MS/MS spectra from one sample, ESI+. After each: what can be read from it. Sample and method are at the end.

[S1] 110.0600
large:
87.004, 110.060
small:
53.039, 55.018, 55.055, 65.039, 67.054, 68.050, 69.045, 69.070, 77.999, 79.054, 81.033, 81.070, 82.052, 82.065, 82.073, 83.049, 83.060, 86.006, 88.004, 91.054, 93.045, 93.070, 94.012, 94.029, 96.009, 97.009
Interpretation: C6H8NO+; most likely C6H7NO as [M+H]+. No structure assigned. RT = 25 s

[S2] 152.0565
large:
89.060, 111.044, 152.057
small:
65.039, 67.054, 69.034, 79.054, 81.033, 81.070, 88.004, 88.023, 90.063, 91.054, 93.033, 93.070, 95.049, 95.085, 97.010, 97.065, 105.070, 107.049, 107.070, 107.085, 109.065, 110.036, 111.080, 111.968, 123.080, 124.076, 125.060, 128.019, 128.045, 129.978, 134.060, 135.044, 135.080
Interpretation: Best ion formula, uncertain: C5H6N5O+. RT = 26 s

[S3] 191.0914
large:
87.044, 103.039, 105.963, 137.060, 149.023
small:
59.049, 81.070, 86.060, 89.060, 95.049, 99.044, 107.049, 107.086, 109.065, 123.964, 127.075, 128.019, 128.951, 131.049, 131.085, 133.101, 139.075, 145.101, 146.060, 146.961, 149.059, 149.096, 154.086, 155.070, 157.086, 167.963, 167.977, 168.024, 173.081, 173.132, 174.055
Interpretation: C8H15O5+; most likely C8H14O5 as [M+H]+. No structure assigned. RT = 33 s.
Peak formulas, by exact mass: 59.049 C3H7O+ (loss of C5H8O4); 81.070 C6H9+ (loss of C2H6O5); 87.044 C4H7O2+ (loss of C4H8O3); 89.060 C4H9O2+ (loss of C4H6O3); 95.049 C6H7O+ (loss of C2H8O4); 99.044 C5H7O2+ (loss of C3H8O3); 103.039 C4H7O3+ (loss of C4H8O2); 107.049 C7H7O+ (loss of CH8O4); 109.065 C7H9O+ (loss of CH6O4); 127.075 C7H11O2+ (loss of CH2O2 + H2O); 137.060 C8H9O2+ (loss of 3 H2O); 155.070 C8H11O3+ (loss of 2 H2O); 173.081 C8H13O4+ (loss of H2O)

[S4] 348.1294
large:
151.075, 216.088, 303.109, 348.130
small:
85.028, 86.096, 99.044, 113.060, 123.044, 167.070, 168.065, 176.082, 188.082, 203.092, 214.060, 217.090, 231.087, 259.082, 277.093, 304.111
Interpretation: C15H18N5O5+; most likely C15H17N5O5 as [M+H]+. No structure assigned. RT = 32 s.
Structure candidates for C15H17N5O5 [M+H]+, most likely first: 20% Kinetin Riboside, OCC1OC(n2cnc3c(NCc4ccco4)ncnc32)C(O)C1O; 80% something else
Peak formulas, by exact mass: 85.028 C4H5O2+; 86.096 C5H12N+; 99.044 C5H7O2+; 113.060 C6H9O2+; 151.075 C9H11O2+ (loss of C6H7N5O3); 176.082 C9H10N3O+ (loss of C6H8N2O4); 188.082 C10H10N3O+ (loss of C5H8N2O4); 214.060 C11H8N3O2+ (loss of C4H10N2O3); 216.088 C10H10N5O+ (loss of C5H8O4); 259.082 C12H11N4O3+ (loss of C3H7NO2); 277.093 C12H13N4O4+ (loss of C3H5NO); 303.109 C14H15N4O4+ (loss of CH3NO); 348.130 C15H18N5O5+ (precursor)

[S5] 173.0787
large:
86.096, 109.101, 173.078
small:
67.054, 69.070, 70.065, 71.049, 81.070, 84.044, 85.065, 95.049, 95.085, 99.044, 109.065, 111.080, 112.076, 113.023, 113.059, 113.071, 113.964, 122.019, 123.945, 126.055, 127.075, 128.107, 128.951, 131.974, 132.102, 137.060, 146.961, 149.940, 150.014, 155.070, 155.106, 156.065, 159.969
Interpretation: By mass alone: 126.055 C6H8NO2+, 113.071 C5H9N2O+, 113.059 C6H9O2+, 113.023 C5H5O3+, 99.044 C5H7O2+, 70.065 C4H8N+. RT = 25 s

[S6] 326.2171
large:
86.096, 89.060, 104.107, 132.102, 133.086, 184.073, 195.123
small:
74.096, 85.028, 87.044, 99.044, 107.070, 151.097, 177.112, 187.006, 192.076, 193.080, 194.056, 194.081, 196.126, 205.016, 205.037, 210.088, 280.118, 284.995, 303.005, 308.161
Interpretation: Formula candidates: C14H32NO7+ 0.31. By mass alone: 151.097 C6H15O4+, 133.086 C6H13O3+, 132.102 C6H14NO2+, 107.070 C4H11O3+, 104.107 C5H14NO+, 99.044 C5H7O2+, 89.060 C4H9O2+, 87.044 C4H7O2+, 86.096 C5H12N+, 85.028 C4H5O2+, 74.096 C4H12N+. RT = 27 s

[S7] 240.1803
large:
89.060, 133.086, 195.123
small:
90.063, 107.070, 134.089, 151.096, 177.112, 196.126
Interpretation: Likely 3,6,9,12-Tetraoxatetradecan-1-ol, CCOCCOCCOCCOCCO (C10H22O5, [M+NH4]+). RT = 31 s.
Structure candidates for C10H22O5 [M+NH4]+, most likely first: 73% 3,6,9,12-Tetraoxatetradecan-1-ol, CCOCCOCCOCCOCCO; 27% something else
Peak formulas, by exact mass: 89.060 C4H9O2+ (loss of C6H17NO3); 107.070 C4H11O3+ from *OCCOCCO; 151.096 C6H15O4+ from *OCCOCCOCCO; 177.112 C8H17O4+ (loss of C2H9NO); 195.123 C8H19O5+ (loss of C2H7N)

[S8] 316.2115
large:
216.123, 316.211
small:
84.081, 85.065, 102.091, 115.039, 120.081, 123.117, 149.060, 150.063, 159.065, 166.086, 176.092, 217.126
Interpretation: [M+H]+ of C16H29NO5; best candidate, uncertain: COC(=O)CCC(=O)OCCN1C(C)(C)CC(O)CC1(C)C. RT = 28 s.
Structure candidates for C16H29NO5 [M+H]+, most likely first: 63% COC(=O)CCC(=O)OCCN1C(C)(C)CC(O)CC1(C)C; 6% C=C(CC(=O)OC)OOCCN1C(C)(C)CC(O)CC1(C)C; 3% COC(=O)CCC(=O)OCCN1C(C)(C)CCC(O)C1(C)C; 28% something else
Peak formulas, by exact mass: 85.065 C5H9O+; 102.091 C5H12NO+; 123.117 C9H15+ (loss of C7H15NO5); 149.060 C9H9O2+ (loss of C7H21NO3); 159.065 C7H11O4+ (loss of C9H19NO); 166.086 C9H12NO2+ (loss of C7H18O3); 176.092 C7H14NO4+ (loss of C9H16O); 216.123 C10H18NO4+ (loss of C6H12O); 316.211 C16H30NO5+ (precursor)

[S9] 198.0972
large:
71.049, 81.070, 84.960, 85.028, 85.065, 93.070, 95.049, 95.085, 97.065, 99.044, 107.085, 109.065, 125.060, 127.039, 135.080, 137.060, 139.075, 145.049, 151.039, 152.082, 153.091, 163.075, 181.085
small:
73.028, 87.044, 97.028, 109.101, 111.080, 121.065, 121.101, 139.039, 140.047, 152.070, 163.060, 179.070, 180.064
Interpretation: Precursor loses H2O + NH3 to 163.060. By mass alone: 152.082 C7H10N3O+. RT = 23 s

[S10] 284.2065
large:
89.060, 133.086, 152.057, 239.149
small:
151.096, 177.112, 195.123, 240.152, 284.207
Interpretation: Best ion formula, uncertain: C12H30NO6+. RT = 29 s.
Structure candidates for C12H26O6 [M+NH4]+, most likely first: 26% 3,6,9,12,15-Pentaoxaheptadecan-1-ol, CCOCCOCCOCCOCCOCCO; 74% something else
Peak formulas, by exact mass: 89.060 C4H9O2+ (loss of C8H21NO4); 133.086 C6H13O3+ (loss of C6H17NO3); 151.096 C6H15O4+ (loss of C6H15NO2); 239.149 C10H23O6+ (loss of C2H7N); 284.207 C12H30NO6+ (precursor)

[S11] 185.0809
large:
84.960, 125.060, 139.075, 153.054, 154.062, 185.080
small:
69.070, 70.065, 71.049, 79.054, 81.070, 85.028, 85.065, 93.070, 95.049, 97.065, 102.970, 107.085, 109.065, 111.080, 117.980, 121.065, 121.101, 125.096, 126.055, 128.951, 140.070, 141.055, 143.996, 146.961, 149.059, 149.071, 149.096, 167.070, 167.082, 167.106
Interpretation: Precursor loses CH4O to 153.054, CH2O2 to 139.075, C2H4O2 to 125.060, CH2O2 + H2O to 121.065. By mass alone: 153.054 C8H9O3+, 141.055 C7H9O3+, 140.070 C7H10NO2+, 139.075 C8H11O2+, 126.055 C6H8NO2+, 125.096 C8H13O+, 125.060 C7H9O2+, 121.065 C8H9O+, 111.080 C7H11O+, 109.065 C7H9O+, 107.085 C8H11+, 97.065 C6H9O+, 95.049 C6H7O+, 93.070 C7H9+, 85.065 C5H9O+, 85.028 C4H5O2+, 81.070 C6H9+, 79.054 C6H7+, 71.049 C4H7O+, 69.070 C5H9+. RT = 25 s

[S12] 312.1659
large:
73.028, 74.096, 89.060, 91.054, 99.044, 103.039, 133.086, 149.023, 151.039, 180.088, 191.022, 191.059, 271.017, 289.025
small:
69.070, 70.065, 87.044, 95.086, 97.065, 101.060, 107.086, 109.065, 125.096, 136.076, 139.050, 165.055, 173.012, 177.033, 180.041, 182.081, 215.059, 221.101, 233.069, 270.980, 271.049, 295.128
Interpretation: Best ion formula, uncertain: C12H26NO8+. This scan alone may not settle the call. RT = 32 s.
Peak formulas, by exact mass: 69.070 C5H9+; 70.065 C4H8N+; 73.028 C3H5O2+; 74.096 C4H12N+; 87.044 C4H7O2+; 89.060 C4H9O2+; 91.054 C7H7+; 95.086 C7H11+; 97.065 C6H9O+; 99.044 C5H7O2+; 101.060 C5H9O2+; 103.039 C4H7O3+; 107.086 C8H11+; 109.065 C7H9O+; 125.096 C8H13O+ (loss of C4H13NO7); 133.086 C6H13O3+ (loss of C6H13NO5); 136.076 C8H10NO+ (loss of C4H16O7); 149.023 C8H5O3+ (loss of C4H21NO5); 151.039 C8H7O3+ (loss of C4H19NO5); 165.055 C9H9O3+ (loss of C3H17NO5); 180.041 C9H8O4+•; 182.081 C9H12NO3+ (loss of C3H14O5); 221.101 C9H17O6+ (loss of C3H9NO2)

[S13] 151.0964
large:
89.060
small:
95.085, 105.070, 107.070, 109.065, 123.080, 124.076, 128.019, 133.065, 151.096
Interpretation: Likely Triethylene glycol, OCCOCCOCCO (C6H14O4, [M+H]+). RT = 27 s.
Structure candidates for C6H14O4 [M+H]+, most likely first: 78% Triethylene glycol, OCCOCCOCCO; 22% something else
Peak formulas, by exact mass: 89.060 C4H9O2+ from *CCOCCO; 107.070 C4H11O3+ (loss of C2H4O); 151.096 C6H15O4+ (precursor)

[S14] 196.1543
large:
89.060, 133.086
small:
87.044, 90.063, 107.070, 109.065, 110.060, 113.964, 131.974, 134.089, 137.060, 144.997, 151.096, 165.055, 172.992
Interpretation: [M+NH4]+ of C8H18O4; best candidate, uncertain: 2-[2-(2-Ethoxyethoxy)ethoxy]ethanol, CCOCCOCCOCCO. RT = 28 s.
Structure candidates for C8H18O4 [M+NH4]+, most likely first: 52% 2-[2-(2-Ethoxyethoxy)ethoxy]ethanol, CCOCCOCCOCCO; 48% something else
Peak formulas, by exact mass: 87.044 C4H7O2+ (loss of C4H15NO2); 89.060 C4H9O2+ (loss of C4H13NO2); 107.070 C4H11O3+ (loss of C4H11NO); 133.086 C6H13O3+ (loss of C2H9NO); 151.096 C6H15O4+ (loss of C2H7N)

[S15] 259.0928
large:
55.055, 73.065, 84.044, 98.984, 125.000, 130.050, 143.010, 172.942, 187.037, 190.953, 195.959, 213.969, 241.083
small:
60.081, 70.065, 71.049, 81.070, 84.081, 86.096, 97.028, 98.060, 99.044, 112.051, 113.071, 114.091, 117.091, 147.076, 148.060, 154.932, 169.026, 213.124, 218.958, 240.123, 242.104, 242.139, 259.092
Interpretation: Ion formula C10H15N2O6+; adduct and structure open. This scan alone may not settle the call. RT = 25 s

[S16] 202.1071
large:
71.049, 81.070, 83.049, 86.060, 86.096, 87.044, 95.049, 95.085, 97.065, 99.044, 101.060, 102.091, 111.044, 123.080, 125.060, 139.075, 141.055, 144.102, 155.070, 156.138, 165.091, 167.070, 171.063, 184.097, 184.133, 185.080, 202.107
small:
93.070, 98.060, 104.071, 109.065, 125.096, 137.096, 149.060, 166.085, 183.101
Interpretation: Likely 4-(4-oxopentanoylamino)butanoic acid, CC(=O)CCC(=O)NCCCC(=O)O (C9H15NO4, [M+H]+). RT = 30 s.
Structure candidates for C9H15NO4 [M+H]+, most likely first: 72% 4-(4-oxopentanoylamino)butanoic acid, CC(=O)CCC(=O)NCCCC(=O)O; 28% something else
Peak formulas, by exact mass: 71.049 C4H7O+ from *CCC(C)=O; 81.070 C6H9+ (loss of C3H7NO4); 83.049 C5H7O+ (loss of C4H9NO3); 86.060 C4H8NO+ (loss of C5H8O3); 86.096 C5H12N+ (loss of C4H4O4); 87.044 C4H7O2+ from *CCCC(=O)O; 93.070 C7H9+ (loss of C2H7NO4); 95.049 C6H7O+ (loss of C3H9NO3); 95.085 C7H11+ (loss of C2H5NO4); 97.065 C6H9O+ (loss of C3H7NO3); 98.060 C5H8NO+ (loss of C4H8O3); 99.044 C5H7O2+ from *C(=O)CCC(C)=O; 101.060 C5H9O2+ from *C(=O)CCC(C)=O; 102.091 C5H12NO+ (loss of C4H4O3); 104.071 C4H10NO2+ from *NCCCC(=O)O; 109.065 C7H9O+ (loss of C2H7NO3); 111.044 C6H7O2+ (loss of C3H9NO2); 123.080 C8H11O+ (loss of CH5NO3); 125.060 C7H9O2+ (loss of C2H7NO2); 125.096 C8H13O+ (loss of CH3NO3); 139.075 C8H11O2+ (loss of CH5NO2); 141.055 C7H9O3+ (loss of C2H7NO); 144.102 C7H14NO2+ from *CCNC(=O)CCC(C)=O; 149.060 C9H9O2+ (loss of 2 H2O + NH3); 155.070 C8H11O3+ (loss of CH5NO); 167.070 C9H11O3+ (loss of H2O + NH3); 184.097 C9H14NO3+ (loss of H2O); 185.080 C9H13O4+ (loss of NH3); 202.107 C9H16NO4+ (precursor)

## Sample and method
Source given for the study: built environment
MS platform: Q Exactive
Run details: material: metal surface swab; setting: teaching building; surface location: floor_addIfOfficeOrLab; extract: 50% ethanol; method: C18 positive ESI Q Exactive Plus
Project: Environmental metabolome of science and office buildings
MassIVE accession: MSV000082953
